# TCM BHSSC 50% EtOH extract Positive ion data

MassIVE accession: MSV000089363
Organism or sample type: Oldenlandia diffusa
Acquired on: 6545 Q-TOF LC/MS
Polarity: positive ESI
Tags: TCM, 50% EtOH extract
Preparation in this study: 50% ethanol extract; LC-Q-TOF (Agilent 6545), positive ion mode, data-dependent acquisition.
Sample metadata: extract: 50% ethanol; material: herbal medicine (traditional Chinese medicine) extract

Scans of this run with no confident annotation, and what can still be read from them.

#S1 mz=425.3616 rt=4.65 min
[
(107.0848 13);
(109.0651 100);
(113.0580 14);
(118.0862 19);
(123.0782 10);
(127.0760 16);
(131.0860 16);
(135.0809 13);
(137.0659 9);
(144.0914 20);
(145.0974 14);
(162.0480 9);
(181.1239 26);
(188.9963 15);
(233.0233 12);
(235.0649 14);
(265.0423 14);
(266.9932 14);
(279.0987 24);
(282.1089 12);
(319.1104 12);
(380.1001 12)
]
Tentative composition C26H49O4+.

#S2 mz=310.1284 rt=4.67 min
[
(103.0523 7);
(105.0330 10) "C7H5O+";
(116.0475 7);
(118.0637 9) "C8H8N+";
(130.0648 16) "C9H8N+";
(131.0464 4);
(136.0809 6);
(140.0286 5);
(146.0598 100) "C9H8NO+";
(147.0654 7);
(153.0666 4);
(158.0592 18) "C10H8NO+";
(158.0943 5);
(160.0749 8) "C10H10NO+";
(170.0934 6);
(174.0535 18) "C10H8NO2+";
(186.0894 10);
(188.1068 5) "C12H14NO+";
(190.0861 15) "C11H12NO2+";
(206.0809 22) "C11H12NO3+";
(210.1768 4);
(214.0856 8) "C13H12NO2+ (C2H8O4 lost)"
]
Tentative composition C15H20NO6+. (p = 0.54)

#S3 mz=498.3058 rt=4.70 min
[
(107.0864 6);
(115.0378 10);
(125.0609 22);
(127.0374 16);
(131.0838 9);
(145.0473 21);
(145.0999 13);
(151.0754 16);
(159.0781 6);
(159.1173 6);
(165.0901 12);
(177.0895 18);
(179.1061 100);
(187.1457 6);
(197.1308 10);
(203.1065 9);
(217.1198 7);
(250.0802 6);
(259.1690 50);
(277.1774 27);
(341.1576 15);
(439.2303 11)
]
Losses from the precursor: C3H9N to 439.2303. Fragments with one fitting formula: 145.0999 C11H13+, 115.0378 C5H7O3+.

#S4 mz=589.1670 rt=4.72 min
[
(137.0583 100) "C8H9O2+";
(146.0944 45);
(161.0593 37) "C10H9O2+";
(163.1103 35) "C11H15O+";
(171.0262 39);
(185.0438 32) "C8H9O5+";
(187.0767 46);
(203.0505 39);
(229.0469 69) "C8H14KO5+";
(231.0801 54) "C17H11O+";
(246.1321 31);
(259.0710 45) "C13H16KO3+";
(259.1501 44);
(277.1776 35) "C17H25O3+";
(316.1410 28) "C17H25KO3+•";
(321.1254 45) "C24H17O+";
(326.1319 33);
(333.0999 55) "C10H21O12+";
(333.1506 66);
(349.1450 31);
(373.1117 39) "C16H21O10+";
(409.1673 37) "C17H29O11+"
]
Tentative composition C27H34KO12+. This ion alone may not settle the call. (p = 0.60)

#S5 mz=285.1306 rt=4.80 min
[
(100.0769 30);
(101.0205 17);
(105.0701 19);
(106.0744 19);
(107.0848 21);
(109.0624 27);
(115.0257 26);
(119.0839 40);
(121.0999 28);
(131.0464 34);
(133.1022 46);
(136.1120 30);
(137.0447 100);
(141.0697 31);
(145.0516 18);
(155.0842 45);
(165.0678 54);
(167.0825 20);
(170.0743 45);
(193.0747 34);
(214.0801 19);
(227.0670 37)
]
Fragments with one fitting formula: 155.0842 C12H11+, 141.0697 C11H9+, 137.0447 C5H5N4O+, 136.1120 C9H14N+, 107.0848 C8H11+.

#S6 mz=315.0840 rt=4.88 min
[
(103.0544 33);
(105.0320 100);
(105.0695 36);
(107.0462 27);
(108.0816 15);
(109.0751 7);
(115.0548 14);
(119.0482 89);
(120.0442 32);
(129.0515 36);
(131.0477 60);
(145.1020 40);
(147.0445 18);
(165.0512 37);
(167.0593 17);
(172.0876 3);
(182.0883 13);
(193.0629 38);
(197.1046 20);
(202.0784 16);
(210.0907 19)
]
Fragments with one fitting formula: 109.0751 C6H9N2+, 105.0695 C8H9+.

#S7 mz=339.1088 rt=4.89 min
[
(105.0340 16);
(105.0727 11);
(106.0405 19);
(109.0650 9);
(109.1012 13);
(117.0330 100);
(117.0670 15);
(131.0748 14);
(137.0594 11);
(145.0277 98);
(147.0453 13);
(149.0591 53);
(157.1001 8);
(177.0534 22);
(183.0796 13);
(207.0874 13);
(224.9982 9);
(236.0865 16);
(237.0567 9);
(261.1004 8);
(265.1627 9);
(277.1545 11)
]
Fragments with one fitting formula: 157.1001 C12H13+, 137.0594 C8H9O2+, 109.1012 C8H13+.

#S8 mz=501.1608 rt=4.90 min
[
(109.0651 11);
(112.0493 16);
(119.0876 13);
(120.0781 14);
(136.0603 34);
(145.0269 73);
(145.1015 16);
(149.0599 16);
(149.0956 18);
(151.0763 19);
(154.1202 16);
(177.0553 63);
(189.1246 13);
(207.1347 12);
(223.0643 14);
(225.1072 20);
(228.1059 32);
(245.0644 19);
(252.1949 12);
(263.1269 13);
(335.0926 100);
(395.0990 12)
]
Losses from the precursor: C12H20O10 to 177.0553. Fragments with one fitting formula: 149.0956 C10H13O+.
